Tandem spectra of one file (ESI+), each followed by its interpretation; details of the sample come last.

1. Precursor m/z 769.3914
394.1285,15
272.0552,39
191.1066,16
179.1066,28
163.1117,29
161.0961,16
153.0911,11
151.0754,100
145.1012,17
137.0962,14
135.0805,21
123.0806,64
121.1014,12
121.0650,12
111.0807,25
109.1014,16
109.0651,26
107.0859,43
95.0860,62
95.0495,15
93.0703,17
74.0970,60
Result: Tentatively CCCNCc1c2c(O)c3c(O)c(C)c4c(c3c1O)C(=O)C(C)(OC=CC(OC)C(C)C(OC(C)=O)C(C)C(O)C(C)C(O)C(C)C=CC=C(C)C(=O)N2)O4 or a related isomer (C41H56N2O12, [M+H]+). Estimated probability 0.52. It comes off at 11.3 min.
Structure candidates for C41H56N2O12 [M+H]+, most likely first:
- CCN(CC)C(=O)COc1cc2c(O)c3c(O)c(C)c4c(c13)C(=O)C(C)(OC=CC(OC)C(C)C(O)C(C)C(O)C(C)C(O)C(C)C=CC=C(C)C(=O)N2)O4, p=0.29
- CCCNCc1c2c(O)c3c(O)c(C)c4c(c3c1O)C(=O)C(C)(OC=CC(OC)C(C)C(OC(C)=O)C(C)C(O)C(C)C(O)C(C)C=CC=C(C)C(=O)N2)O4, p=0.07
- none of these, p=0.64
Annotated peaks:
- 394.1285 C22H20NO6+
- 272.0552 C14H10NO5+
- 191.1066 C12H15O2+
- 179.1066 C11H15O2+
- 163.1117 C11H15O+
- 161.0961 C11H13O+
- 153.0911 C9H13O2+
- 151.0754 C9H11O2+
- 145.1012 C11H13+
- 137.0962 C9H13O+
- 135.0805 C9H11O+
- 123.0806 C8H11O+
- 121.1014 C9H13+
- 121.0650 C8H9O+
- 111.0807 C7H11O+
- 109.1014 C8H13+
- 109.0651 C7H9O+
- 107.0859 C8H11+
- 95.0860 C7H11+
- 95.0495 C6H7O+
- 93.0703 C7H9+
- 74.0970 C4H12N+

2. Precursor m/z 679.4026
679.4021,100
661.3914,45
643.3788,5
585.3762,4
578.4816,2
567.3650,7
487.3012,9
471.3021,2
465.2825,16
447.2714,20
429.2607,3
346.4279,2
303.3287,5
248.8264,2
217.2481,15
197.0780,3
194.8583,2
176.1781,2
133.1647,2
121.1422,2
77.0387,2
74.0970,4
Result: Tentatively Monensin B, COC(C(C)C(=O)O)C(C)C1OC2(CCC(C)(C3CCC(C)(C4OC(C5OC(O)(CO)C(C)CC5C)CC4C)O3)O2)CC(O)C1C or a related isomer (C35H60O11, [M+Na]+). Class: Fatty Acyls. Estimated probability 0.52. It comes off at 11.4 min.
Structure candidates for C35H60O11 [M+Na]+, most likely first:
- Monensin B, COC(C(C)C(=O)O)C(C)C1OC2(CCC(C)(C3CCC(C)(C4OC(C5OC(O)(CO)C(C)CC5C)CC4C)O3)O2)CC(O)C1C, p=0.43
- none of these, p=0.57
Annotated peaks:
- 679.4021 C35H60NaO11+ (precursor)
- 661.3914 C35H58NaO10+ (H2O lost)
- 585.3762 C33H54NaO7+ (C2H6O4 lost)
- 465.2825 C24H42NaO7+
- 447.2714 C24H40NaO6+
- 429.2607 C24H38NaO5+
- 197.0780 C8H14NaO4+
- 77.0387 C6H5+

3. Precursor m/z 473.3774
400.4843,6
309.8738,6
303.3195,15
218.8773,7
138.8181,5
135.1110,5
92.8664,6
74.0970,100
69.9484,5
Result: Fragments with one fitting formula: 74.0970 C4H12N+. Formula candidates: C26H53N2O3S+ 0.10. It comes off at 11.4 min.

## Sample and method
Mass spectrometer: Q Exactive HF
Preparation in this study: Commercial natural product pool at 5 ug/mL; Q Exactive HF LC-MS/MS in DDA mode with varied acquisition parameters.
Sample: dose: 5 ug/mL; material: commercial natural products pool; method: DDA, MS2 resolution 30K
Data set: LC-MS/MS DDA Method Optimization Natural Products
